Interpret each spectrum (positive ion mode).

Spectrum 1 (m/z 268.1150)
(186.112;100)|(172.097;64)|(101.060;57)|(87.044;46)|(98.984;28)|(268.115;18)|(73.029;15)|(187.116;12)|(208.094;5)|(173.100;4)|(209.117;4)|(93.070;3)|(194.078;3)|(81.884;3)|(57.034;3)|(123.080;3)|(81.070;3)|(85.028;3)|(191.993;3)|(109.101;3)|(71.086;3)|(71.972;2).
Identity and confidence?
Ion C11H19NNaO5+, likely [M+Na]+ of C11H19NO5; structure open. Class: Carboxylic acids and derivatives. This ion alone may not settle the call. Estimated probability 0.83. Observed at 367 s.
Peak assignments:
73.029 C3H5O2+ loss of C8H14NNaO3
87.044 C4H7O2+ loss of C7H12NNaO3
101.060 C5H9O2+ loss of C6H10NNaO3
172.097 C8H14NO3+ loss of C3H5NaO2
186.112 C9H16NO3+ loss of C2H3NaO2
208.094 C9H15NNaO3+ loss of C2H4O2
268.115 precursor

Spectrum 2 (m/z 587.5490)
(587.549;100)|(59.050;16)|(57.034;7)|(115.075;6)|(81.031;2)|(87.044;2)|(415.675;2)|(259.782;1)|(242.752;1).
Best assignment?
Likely N-[2-(hexadecanoylamino)ethyl]octadecanamide, CCCCCCCCCCCCCCCCCC(=O)NCCNC(=O)CCCCCCCCCCCCCCC or a close isomer (C36H72N2O2, [M+Na]+). Class: Fatty Acyls. This ion alone may not settle the call. Estimated probability 0.72. Observed at 370 s.
Peak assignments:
57.034 C3H5O+
59.050 C3H7O+
81.031 C3H6NaO+
87.044 C4H7O2+
115.075 C6H11O2+
587.549 precursor

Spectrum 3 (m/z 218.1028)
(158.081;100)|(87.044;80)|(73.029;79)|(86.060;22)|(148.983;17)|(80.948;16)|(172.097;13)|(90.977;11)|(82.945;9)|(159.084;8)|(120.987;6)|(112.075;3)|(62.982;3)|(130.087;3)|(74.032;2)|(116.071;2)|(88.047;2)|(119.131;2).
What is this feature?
Ion C9H16NO5+, likely [M+H]+ of C9H15NO5; structure open. Estimated probability 0.82. Observed at 370 s.
Ranked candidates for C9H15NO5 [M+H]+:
2-[2-acetyloxyethyl(formyl)amino]ethyl acetate, CC(=O)OCCN(C=O)CCOC(C)=O 11%
not listed 89%
Peak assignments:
73.029 C3H5O2+ loss of C6H11NO3
86.060 C4H8NO+ loss of C5H8O4
87.044 C4H7O2+ loss of C5H9NO3
158.081 C7H12NO3+ loss of C2H4O2
172.097 C8H14NO3+ loss of CH2O2

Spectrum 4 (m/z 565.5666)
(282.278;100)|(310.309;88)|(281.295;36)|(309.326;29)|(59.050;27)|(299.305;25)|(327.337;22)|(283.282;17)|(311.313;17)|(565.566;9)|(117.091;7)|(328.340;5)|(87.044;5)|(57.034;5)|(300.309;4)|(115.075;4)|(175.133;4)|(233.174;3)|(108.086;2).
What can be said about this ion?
Likely N-[2-(hexadecanoylamino)ethyl]octadecanamide, CCCCCCCCCCCCCCCCCC(=O)NCCNC(=O)CCCCCCCCCCCCCCC or a close isomer (C36H72N2O2, [M+H]+). Estimated probability 0.73. Observed at 371 s.
Ranked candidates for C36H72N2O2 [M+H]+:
N-[2-(hexadecanoylamino)ethyl]octadecanamide, CCCCCCCCCCCCCCCCCC(=O)NCCNC(=O)CCCCCCCCCCCCCCC 73%
not listed 27%
Peak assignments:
57.034 C3H5O+
59.050 C3H7O+
87.044 C4H7O2+
115.075 C6H11O2+
117.091 C6H13O2+
281.295 C18H37N2+
282.278 C18H36NO+
299.305 C18H39N2O+
309.326 C20H41N2+
310.309 C20H40NO+
327.337 C20H43N2O+
565.566 precursor

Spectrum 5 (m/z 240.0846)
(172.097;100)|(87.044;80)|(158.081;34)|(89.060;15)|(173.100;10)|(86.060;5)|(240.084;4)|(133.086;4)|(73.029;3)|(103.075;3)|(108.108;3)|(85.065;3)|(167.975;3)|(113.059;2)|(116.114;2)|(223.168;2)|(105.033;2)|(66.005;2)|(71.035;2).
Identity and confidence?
Ion C9H15NNaO5+, likely [M+Na]+ of C9H15NO5; structure open. This ion alone may not settle the call. Estimated probability 0.76. Observed at 373 s.
Peak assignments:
86.060 C4H8NO+ loss of C5H7NaO4
87.044 C4H7O2+ loss of C5H8NNaO3
89.060 C4H9O2+ loss of C5H6NNaO3
158.081 C7H12NO3+ loss of C2H3NaO2
172.097 C8H14NO3+ loss of CHNaO2
240.084 precursor

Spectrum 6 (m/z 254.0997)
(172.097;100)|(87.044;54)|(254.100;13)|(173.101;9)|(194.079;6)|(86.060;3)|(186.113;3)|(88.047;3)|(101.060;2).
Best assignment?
[M+Na]+ of C10H17NO5; best candidate, uncertain: 2-[acetyl(2-acetyloxyethyl)amino]ethyl acetate, CC(=O)OCCN(CCOC(C)=O)C(C)=O. Estimated probability 0.65. Observed at 379 s.
Ranked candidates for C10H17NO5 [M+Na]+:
2-[acetyl(2-acetyloxyethyl)amino]ethyl acetate, CC(=O)OCCN(CCOC(C)=O)C(C)=O 65%
not listed 35%
Peak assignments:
87.044 C4H7O2+ loss of C6H10NNaO3
172.097 C8H14NO3+ loss of C2H3NaO2
194.079 C8H13NNaO3+ loss of C2H4O2
254.100 precursor

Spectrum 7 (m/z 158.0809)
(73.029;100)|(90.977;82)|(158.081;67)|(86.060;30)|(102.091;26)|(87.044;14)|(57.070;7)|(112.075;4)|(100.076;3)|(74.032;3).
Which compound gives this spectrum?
Tentative composition C7H12NO3+. Estimated probability 0.81. Observed at 379 s.
Peak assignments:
57.070 C4H9+ loss of C3H3NO3
73.029 C3H5O2+ loss of C4H7NO
86.060 C4H8NO+ loss of C3H4O2
87.044 C4H7O2+ loss of C3H5NO
102.091 C5H12NO+ loss of C2O2
112.075 C6H10NO+ loss of CH2O2
158.081 precursor

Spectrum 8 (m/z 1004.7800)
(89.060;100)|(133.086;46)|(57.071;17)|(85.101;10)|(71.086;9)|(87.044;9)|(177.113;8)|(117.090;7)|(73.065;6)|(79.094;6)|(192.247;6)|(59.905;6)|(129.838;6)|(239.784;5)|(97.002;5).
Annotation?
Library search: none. No formula scored well. By mass alone: 89.060 C4H9O2+, 87.044 C4H7O2+, 85.101 C6H13+, 71.086 C5H11+, 57.071 C4H9+. Observed at 380 s.

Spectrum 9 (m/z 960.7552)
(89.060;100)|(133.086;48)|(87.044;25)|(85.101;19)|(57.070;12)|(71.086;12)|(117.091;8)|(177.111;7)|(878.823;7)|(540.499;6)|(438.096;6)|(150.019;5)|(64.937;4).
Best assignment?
Ion C50H106NO15+, likely [M+NH4]+ of C50H102O15; structure open. Estimated probability 0.87. Observed at 380 s.
Ranked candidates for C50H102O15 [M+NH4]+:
CCCCCCCCCCCCCCCCCCCCCCOCCOCCOCCOCCOCCOCCOCCOCCOCCOCCOCCOCCOCCOCCO (in silico) 15%
not listed 85%
Peak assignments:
57.070 C4H9+
71.086 C5H11+
85.101 C6H13+
87.044 C4H7O2+
89.060 C4H9O2+
117.091 C6H13O2+
150.019 C7H4NO3+
177.111 C8H17O4+

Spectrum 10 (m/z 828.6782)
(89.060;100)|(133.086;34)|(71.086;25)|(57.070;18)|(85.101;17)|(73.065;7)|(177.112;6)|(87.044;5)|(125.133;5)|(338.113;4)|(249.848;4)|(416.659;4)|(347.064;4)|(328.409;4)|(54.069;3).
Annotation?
Tentative composition C44H94NO12+. Estimated probability 0.69. Observed at 382 s.
Ranked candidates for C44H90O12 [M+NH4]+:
CCCCCCCCCCCCCCCCCCCCCCOCCOCCOCCOCCOCCOCCOCCOCCOCCOCCOCCO (in silico) 17%
not listed 83%
Peak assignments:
57.070 C4H9+
71.086 C5H11+
73.065 C4H9O+
85.101 C6H13+
87.044 C4H7O2+
125.133 C9H17+

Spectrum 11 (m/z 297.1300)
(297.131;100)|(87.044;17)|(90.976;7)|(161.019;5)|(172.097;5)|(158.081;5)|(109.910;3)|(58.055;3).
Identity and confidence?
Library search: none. No formula scored well. By mass alone: 158.081 C7H12NO3+, 87.044 C4H7O2+. Observed at 383 s.

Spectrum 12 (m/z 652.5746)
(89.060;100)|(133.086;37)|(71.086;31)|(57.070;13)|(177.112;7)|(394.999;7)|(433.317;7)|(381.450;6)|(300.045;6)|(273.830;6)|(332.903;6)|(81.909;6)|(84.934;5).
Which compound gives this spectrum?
Ion C36H78NO8+, likely [M+NH4]+ of C36H74O8; structure open. This scan alone may not settle the call. Estimated probability 0.83. Observed at 385 s.
Ranked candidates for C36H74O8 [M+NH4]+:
CCCCCCCCCCCCCCCCCCCCCCOCCOCCOCCOCCOCCOCCOCCO (in silico) 14%
not listed 86%
Peak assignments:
57.070 C4H9+
71.086 C5H11+

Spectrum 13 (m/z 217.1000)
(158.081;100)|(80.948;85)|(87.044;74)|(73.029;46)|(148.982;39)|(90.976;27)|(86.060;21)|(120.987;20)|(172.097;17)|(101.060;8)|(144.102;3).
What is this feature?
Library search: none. No formula scored well. By mass alone: 87.044 C4H7O2+, 86.060 C4H8NO+, 73.029 C3H5O2+. Observed at 385 s.

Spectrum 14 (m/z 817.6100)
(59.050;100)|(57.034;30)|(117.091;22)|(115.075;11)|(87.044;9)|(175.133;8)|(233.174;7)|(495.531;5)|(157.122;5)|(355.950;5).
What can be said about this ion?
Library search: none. No formula scored well. By mass alone: 87.044 C4H7O2+, 59.050 C3H7O+, 57.034 C3H5O+. Observed at 386 s.

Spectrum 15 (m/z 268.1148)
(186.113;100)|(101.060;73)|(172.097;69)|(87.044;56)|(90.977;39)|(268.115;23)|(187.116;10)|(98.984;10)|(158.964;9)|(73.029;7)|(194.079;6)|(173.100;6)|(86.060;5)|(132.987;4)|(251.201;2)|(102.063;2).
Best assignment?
Ion C11H19NNaO5+, likely [M+Na]+ of C11H19NO5; structure open. Class: Carboxylic acids and derivatives. This ion alone may not settle the call. Estimated probability 0.81. Observed at 387 s.
Peak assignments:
73.029 C3H5O2+ loss of C8H14NNaO3
86.060 C4H8NO+ loss of C7H11NaO4
87.044 C4H7O2+ loss of C7H12NNaO3
101.060 C5H9O2+ loss of C6H10NNaO3
172.097 C8H14NO3+ loss of C3H5NaO2
186.113 C9H16NO3+ loss of C2H3NaO2
194.079 C8H13NNaO3+ loss of C3H6O2
268.115 precursor

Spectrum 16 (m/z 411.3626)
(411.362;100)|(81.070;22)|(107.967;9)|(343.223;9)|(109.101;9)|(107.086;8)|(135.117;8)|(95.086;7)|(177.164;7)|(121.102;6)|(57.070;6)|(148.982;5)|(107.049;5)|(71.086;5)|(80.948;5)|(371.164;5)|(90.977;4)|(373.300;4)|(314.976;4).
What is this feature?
Tentative composition C29H47O+. This scan alone may not settle the call. Estimated probability 0.77. Observed at 388 s.
Ranked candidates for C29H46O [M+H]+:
C=C1CC2CCC3(C)C4CCC5(C)C(C(C)CCCC(C)C)CCC5C4CC23C1=O 7%
CC1=CC2CCC3(C)C4CCC5(C)C(C(C)CCCC(C)C)CCC5C4CC23C1=O 5%
C=C1C(=O)CC2CCC3(C)C4CCC5(C)C(C(C)CCCC(C)C)CCC5C4CC123 4%
CCC(C=CC(C)C1CCC2C3CC(=O)C45CC4CCC5(C)C3CCC12C)C(C)C 4%
not listed 80%
Peak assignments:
57.070 C4H9+
71.086 C5H11+
81.070 C6H9+
95.086 C7H11+
107.049 C7H7O+
107.086 C8H11+
109.101 C8H13+
135.117 C10H15+
177.164 C13H21+
411.362 precursor

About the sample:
Organism or sample type: Homo sapiens
Acquired on: Q Exactive
Study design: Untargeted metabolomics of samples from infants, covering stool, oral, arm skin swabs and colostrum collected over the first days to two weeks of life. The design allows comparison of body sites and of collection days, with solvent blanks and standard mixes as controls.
Time: day 6
Extract: ethanol-water (9:1)
Material: oral cavity swab
Method: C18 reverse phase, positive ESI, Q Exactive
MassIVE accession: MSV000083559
